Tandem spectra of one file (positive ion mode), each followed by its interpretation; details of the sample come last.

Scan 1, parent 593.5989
62.0068 [0.044]
125.8923 [0.043]
183.9682 [0.047]
309.3257 [0.206] "C20H41N2+"
310.3094 [1.000] "C20H40NO+"
311.3145 [0.075]
327.3364 [0.101] "C20H43N2O+"
Interpretation: Likely CCCCCCCCCCCCCCCCCC(=O)NCCNC(=O)CCCCCCCCCCCCCCCCC or a close isomer (C38H76N2O2, [M+H]+). Class: Fatty Acyls. RT = 570 s.
Candidates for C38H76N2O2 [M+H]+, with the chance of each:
- CCCCCCCCCCCCCCCCCC(=O)NCCNC(=O)CCCCCCCCCCCCCCCCC, p=0.75
- something else, p=0.25

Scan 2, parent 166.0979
82.0653 [0.035]
83.0607 [0.138] "C4H7N2+ loss of C4H5NO"
84.0445 [0.176] "C4H6NO+ loss of C4H6N2"
84.9459 [0.094]
102.9564 [0.140]
115.9642 [0.042]
116.9719 [0.100]
121.0767 [0.025]
123.0915 [0.088] "C7H11N2+ loss of HNCO"
124.0514 [0.029]
124.0871 [0.916] "C6H10N3+ loss of C2H2O"
125.0712 [0.178] "C6H9N2O+ loss of C2H3N"
125.0823 [0.323]
125.0906 [0.047]
125.9642 [0.048]
125.9725 [0.130]
126.0664 [0.143] "C5H8N3O+ loss of C3H4"
142.9672 [0.273]
148.0869 [0.104] "C8H10N3+ loss of H2O"
149.0712 [0.354] "C8H9N2O+ loss of NH3"
150.0660 [0.055] "C7H8N3O+ loss of CH4"
166.0976 [1.000] "C8H12N3O+ precursor"
Interpretation: Likely formula C8H11N3O ([M+H]+, ion C8H12N3O+). RT = 571 s.
Candidates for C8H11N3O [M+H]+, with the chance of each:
- N-(2,5-dimethylpyrimidin-4-yl)acetamide, CC(=O)Nc1nc(C)ncc1C (in silico), p=0.08
- N-(4,6-dimethylpyrimidin-2-yl)acetamide, CC(=O)Nc1nc(C)cc(C)n1, p=0.04
- something else, p=0.88

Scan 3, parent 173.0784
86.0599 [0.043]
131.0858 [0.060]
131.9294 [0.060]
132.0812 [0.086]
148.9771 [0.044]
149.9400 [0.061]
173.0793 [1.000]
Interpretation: Likely inorganic or metal-containing ion. This scan alone may not settle the call. RT = 572 s

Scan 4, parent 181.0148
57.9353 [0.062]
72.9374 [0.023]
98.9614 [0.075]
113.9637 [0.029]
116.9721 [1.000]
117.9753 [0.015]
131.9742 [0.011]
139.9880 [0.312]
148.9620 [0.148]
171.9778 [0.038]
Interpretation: Likely inorganic or metal-containing ion. RT = 573 s

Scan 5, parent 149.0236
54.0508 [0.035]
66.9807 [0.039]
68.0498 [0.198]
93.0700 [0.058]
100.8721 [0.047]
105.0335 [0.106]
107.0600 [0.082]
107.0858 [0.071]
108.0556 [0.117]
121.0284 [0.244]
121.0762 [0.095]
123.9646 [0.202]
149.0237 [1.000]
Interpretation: Best ion formula, uncertain: C8H5O3+. RT = 574 s

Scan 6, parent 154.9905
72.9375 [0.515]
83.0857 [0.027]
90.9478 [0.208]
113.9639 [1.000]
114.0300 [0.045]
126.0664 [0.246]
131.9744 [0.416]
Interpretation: Likely inorganic or metal-containing ion. RT = 574 s

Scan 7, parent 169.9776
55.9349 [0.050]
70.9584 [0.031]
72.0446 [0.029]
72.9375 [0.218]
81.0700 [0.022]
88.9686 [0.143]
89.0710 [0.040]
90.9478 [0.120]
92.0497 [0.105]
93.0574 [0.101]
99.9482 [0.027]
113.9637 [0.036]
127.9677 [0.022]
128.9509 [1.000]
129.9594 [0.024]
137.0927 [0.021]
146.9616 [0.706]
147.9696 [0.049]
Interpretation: Likely inorganic or metal-containing ion. RT = 575 s

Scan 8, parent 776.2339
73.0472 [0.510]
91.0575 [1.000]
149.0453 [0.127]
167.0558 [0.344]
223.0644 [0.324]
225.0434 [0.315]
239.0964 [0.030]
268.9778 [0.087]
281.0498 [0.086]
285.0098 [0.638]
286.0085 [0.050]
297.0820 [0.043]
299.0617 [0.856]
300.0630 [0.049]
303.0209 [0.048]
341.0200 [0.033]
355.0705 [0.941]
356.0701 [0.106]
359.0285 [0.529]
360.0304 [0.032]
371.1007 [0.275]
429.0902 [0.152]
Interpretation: Likely siloxane background ion. RT = 577 s

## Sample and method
Mass spectrometer: Q Exactive
Run type: standard
Method: C18 reversed-phase UHPLC, Q Exactive, LC-MS/MS
Material: Sigma chemical standard mixture
Project: ONR - Primary - Standards
Repository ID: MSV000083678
